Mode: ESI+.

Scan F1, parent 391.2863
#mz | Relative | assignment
355.2619 | 1000 | C24H35O2+ (2 H2O lost)
213.1652 | 328 | 
159.1161 | 248 | C12H15+
356.2735 | 183 | 
199.1459 | 177 | 
261.1831 | 163 | 
133.1005 | 160 | C10H13+
145.0987 | 158 | 
95.0850 | 151 | C7H11+
241.1954 | 149 | C18H25+ (C6H14O4 lost)
107.0841 | 140 | 
147.1104 | 133 | 
237.1611 | 124 | 
161.1306 | 117 | 
313.0715 | 115 | 
119.0847 | 112 | C9H11+
132.0911 | 112 | 
176.1578 | 99 | 
162.1341 | 98 | 
137.0977 | 92 | 
190.9984 | 92 | 
117.0689 | 90 | C9H9+
197.1296 | 90 | 
370.1313 | 90 | 
182.1297 | 89 | 
252.1959 | 89 | 
319.2476 | 89 | 
173.1306 | 83 | 
259.1739 | 82 | 
317.8667 | 82 | 
185.1318 | 80 | C14H17+
311.1971 | 78 | 
227.1382 | 76 | 
274.8855 | 76 | 
344.9824 | 74 | 
85.0649 | 71 | C5H9O+
Result: Tentative composition C24H39O4+. Eluted at 289 s.
Possible structures for C24H38O4 [M+H]+ (probability): 0.07 3a,7k-chenodeoxy-cholic-acid, CC(CCC(=O)O)C1CCC2C3C(=O)CC4CC(O)CCC4(C)C3CCC12C; 0.04 12alpha-hydroxy-3-oxo-5beta-cholan-24-oate, CC(CCC(=O)O)C1CCC2C3CCC4CC(=O)CCC4(C)C3CC(O)C12C; 0.89 not listed

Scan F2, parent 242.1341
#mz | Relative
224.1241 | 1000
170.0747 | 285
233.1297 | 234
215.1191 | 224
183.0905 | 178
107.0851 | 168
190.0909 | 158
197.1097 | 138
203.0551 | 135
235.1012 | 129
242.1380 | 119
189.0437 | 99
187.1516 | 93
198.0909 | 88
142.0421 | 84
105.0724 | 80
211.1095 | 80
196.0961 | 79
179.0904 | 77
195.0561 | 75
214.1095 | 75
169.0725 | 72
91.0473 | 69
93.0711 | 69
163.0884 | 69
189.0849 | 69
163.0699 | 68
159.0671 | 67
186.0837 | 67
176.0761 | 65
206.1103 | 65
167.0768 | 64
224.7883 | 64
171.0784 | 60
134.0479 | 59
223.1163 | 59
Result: Precursor loses H2O to 224.1241. Eluted at 289 s.

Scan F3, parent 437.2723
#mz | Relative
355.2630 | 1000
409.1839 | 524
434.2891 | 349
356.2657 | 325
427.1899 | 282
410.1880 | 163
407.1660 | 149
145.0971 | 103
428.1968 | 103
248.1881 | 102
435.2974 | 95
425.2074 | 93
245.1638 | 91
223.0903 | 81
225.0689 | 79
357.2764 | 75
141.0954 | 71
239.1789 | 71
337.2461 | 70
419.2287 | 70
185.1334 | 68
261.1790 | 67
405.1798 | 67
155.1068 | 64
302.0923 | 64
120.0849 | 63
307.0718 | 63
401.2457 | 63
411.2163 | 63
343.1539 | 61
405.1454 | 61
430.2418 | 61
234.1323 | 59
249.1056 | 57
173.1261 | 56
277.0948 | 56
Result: Tentative composition C25H41O4S+. A better scan would help confirm this. Much of the strong signal is not assigned to this ion. Eluted at 294 s.

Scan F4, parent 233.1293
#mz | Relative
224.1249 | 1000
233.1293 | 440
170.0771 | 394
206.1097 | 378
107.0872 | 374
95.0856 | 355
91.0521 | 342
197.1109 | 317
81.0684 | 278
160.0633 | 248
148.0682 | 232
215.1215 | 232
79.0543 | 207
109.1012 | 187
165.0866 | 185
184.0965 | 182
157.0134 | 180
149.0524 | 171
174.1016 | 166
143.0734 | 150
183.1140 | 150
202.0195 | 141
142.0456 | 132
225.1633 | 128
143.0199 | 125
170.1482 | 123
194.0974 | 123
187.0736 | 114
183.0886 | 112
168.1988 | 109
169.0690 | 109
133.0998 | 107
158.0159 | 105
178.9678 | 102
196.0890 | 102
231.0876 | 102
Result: Small ions: 109.1012 C8H13+, 95.0856 C7H11+, 79.0543 C6H7+. Eluted at 295 s.

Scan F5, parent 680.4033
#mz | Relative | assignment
355.2614 | 1000 | C24H35O2+
373.2712 | 396 | 
410.2528 | 169 | C22H36NO6+
465.2559 | 135 | 
623.4016 | 131 | C34H57NO9+•
633.4153 | 129 | 
356.2714 | 122 | C24H36O2+•
374.2751 | 120 | 
623.9083 | 115 | 
437.2721 | 104 | C21H41O9+
447.2342 | 103 | 
86.0983 | 83 | 
651.8884 | 82 | 
606.4219 | 68 | 
410.7550 | 67 | 
420.2534 | 63 | 
632.9017 | 57 | 
524.9697 | 55 | 
615.8695 | 55 | 
392.9942 | 52 | 
271.1129 | 51 | C20H15O+
274.2843 | 50 | 
245.1595 | 47 | 
411.2534 | 47 | 
437.7726 | 47 | 
447.4564 | 47 | 
539.3810 | 47 | 
624.3694 | 47 | 
634.2943 | 47 | 
647.6319 | 47 | 
662.3802 | 47 | 
419.7584 | 45 | 
519.0066 | 45 | 
651.3913 | 45 | 
678.3332 | 44 | 
246.1526 | 43 | 
Result: Tentative composition C36H58NO11+. A better scan would help confirm this. Eluted at 297 s.

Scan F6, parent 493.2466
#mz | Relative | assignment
465.2522 | 1000 | C26H33N4O4+ (CO lost)
447.2411 | 884 | C26H31N4O3+ (CH2O2 lost)
448.2440 | 282 | 
429.2315 | 260 | 
466.2539 | 246 | 
431.2740 | 233 | 
430.2368 | 173 | C26H30N4O2+•
449.2465 | 164 | 
432.2797 | 155 | 
483.2571 | 153 | 
411.2195 | 150 | C26H27N4O+ (CH6O4 lost)
456.2595 | 135 | 
393.2113 | 104 | C19H29N4O5+ (C8H4 lost)
213.1654 | 89 | 
456.7445 | 74 | 
412.2212 | 72 | 
82.9455 | 71 | 
467.2587 | 55 | 
453.2641 | 51 | 
109.1026 | 49 | 
307.1381 | 49 | 
322.1471 | 48 | 
375.8901 | 48 | 
409.4745 | 47 | 
324.1707 | 45 | C19H22N3O2+ (C8H11NO3 lost)
459.7281 | 44 | 
251.1017 | 43 | C12H15N2O4+
488.2806 | 43 | 
434.2882 | 41 | 
431.2206 | 40 | 
434.7612 | 40 | 
469.2508 | 40 | 
377.2176 | 39 | 
420.2170 | 38 | 
433.1900 | 38 | 
411.0287 | 37 | 
Result: Tentative composition C27H33N4O5+. A better scan would help confirm this. Eluted at 297 s.

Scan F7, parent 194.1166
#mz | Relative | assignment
135.0431 | 1000 | C8H7O2+ (C3H9N lost)
107.0476 | 693 | 
136.0459 | 138 | 
194.1179 | 81 | C11H16NO2+ (precursor)
119.0844 | 71 | 
95.0472 | 58 | 
153.0128 | 55 | 
188.9182 | 53 | 
139.0145 | 47 | 
134.0559 | 45 | 
112.0445 | 44 | 
132.9500 | 39 | 
134.9603 | 39 | 
77.0335 | 27 | 
Result: The ion is C11H16NO2+. A better scan would help confirm this. Eluted at 300 s.

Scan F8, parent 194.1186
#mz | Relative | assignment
135.0431 | 1000 | C8H7O2+ (C3H9N lost)
107.0489 | 662 | C7H7O+ (C4H9NO lost)
136.0488 | 104 | 
98.9740 | 84 | 
98.9988 | 65 | 
95.9816 | 61 | 
124.1123 | 57 | C8H14N+ (C3H2O2 lost)
191.0820 | 55 | 
107.0818 | 48 | 
109.1028 | 47 | 
180.1013 | 46 | C10H14NO2+ (CH2 lost)
180.9225 | 34 | 
Result: Tentative composition C11H16NO2+. A better scan would help confirm this. Eluted at 301 s.
Possible structures (probability): 0.11 (4-carboxyphenyl)methyl-trimethylazanium, C[N+](C)(C)Cc1ccc(C(=O)O)cc1 as [M]+; 0.03 2-phenyl-2-(trimethylazaniumyl)acetate, C[N+](C)(C)C(C(=O)[O-])c1ccccc1 as [M+H]+; 0.03 C[N+](C)(C)CC(=O)c1ccc(O)cc1 as [M]+ (in silico); 0.83 not listed

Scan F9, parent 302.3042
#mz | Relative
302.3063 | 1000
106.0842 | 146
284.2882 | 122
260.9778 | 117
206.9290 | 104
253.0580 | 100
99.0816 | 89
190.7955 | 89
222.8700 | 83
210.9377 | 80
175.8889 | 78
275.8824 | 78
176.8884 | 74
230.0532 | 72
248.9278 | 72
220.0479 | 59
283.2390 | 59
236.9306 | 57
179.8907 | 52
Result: The ion is C18H40NO2+. A better scan would help confirm this. Eluted at 305 s.

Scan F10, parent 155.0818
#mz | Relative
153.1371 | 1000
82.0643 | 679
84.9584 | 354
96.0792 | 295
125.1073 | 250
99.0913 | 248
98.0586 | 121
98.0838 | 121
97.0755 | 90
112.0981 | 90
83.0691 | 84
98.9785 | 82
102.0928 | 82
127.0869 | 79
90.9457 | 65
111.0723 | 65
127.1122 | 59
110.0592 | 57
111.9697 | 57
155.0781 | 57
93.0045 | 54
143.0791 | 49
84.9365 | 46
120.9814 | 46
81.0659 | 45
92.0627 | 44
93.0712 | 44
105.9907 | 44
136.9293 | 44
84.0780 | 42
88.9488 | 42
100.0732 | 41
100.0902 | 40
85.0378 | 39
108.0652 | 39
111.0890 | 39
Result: Tentative composition C7H11N2O2+. Much of the strong signal is not assigned to this ion. Eluted at 319 s.

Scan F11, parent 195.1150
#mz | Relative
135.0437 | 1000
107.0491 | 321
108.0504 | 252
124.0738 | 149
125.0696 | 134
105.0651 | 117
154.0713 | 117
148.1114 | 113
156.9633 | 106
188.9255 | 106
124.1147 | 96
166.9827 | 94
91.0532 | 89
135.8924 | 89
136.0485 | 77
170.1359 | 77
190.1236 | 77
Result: Small ions: 105.0651 C3H9N2O2+. Eluted at 323 s.

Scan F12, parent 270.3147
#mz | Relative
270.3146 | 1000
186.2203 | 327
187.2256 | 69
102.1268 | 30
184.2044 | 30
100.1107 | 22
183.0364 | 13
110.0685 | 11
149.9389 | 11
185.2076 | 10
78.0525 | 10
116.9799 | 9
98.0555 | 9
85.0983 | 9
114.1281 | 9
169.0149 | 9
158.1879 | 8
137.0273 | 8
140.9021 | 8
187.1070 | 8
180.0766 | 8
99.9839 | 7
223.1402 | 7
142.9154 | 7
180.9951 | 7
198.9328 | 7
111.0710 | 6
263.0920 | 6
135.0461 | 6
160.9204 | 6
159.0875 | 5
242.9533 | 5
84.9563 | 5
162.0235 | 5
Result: The ion is C18H40N+. A better scan would help confirm this. Eluted at 324 s.

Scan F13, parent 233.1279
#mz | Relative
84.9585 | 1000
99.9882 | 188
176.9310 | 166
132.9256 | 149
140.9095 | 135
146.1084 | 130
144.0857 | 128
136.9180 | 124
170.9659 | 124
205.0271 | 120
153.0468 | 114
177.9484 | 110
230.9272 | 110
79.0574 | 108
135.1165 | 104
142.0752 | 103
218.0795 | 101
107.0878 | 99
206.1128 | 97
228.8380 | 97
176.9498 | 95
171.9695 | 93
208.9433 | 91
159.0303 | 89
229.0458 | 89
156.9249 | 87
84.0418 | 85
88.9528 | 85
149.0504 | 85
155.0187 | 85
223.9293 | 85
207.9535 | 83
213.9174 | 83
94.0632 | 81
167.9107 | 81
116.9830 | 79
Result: Small ions: 135.1165 C10H15+. Eluted at 338 s.

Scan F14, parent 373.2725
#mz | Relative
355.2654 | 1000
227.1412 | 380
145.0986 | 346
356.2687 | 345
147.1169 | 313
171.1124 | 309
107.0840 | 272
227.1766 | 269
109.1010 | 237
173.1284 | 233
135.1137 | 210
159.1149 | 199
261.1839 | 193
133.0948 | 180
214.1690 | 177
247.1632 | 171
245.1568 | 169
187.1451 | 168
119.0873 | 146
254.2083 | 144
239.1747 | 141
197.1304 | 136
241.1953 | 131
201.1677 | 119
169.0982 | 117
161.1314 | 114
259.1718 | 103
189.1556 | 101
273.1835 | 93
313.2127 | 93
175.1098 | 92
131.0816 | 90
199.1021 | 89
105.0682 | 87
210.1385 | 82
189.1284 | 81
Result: Tentative composition C24H37O3+. Much of the strong signal is not assigned to this ion. Eluted at 339 s.

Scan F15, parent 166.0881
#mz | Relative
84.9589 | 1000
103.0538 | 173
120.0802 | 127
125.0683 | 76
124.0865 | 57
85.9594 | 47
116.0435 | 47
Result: No confident match or formula. Eluted at 343 s.

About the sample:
Species: Cutibacterium acnes
Acquired on: maXis
Strain: Propionibacterium acnes HL086PA1
Medium: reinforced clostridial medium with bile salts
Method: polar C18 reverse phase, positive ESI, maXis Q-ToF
Time: 72 h anaerobic incubation
Material: bacterial culture
Extract: methanol
Study: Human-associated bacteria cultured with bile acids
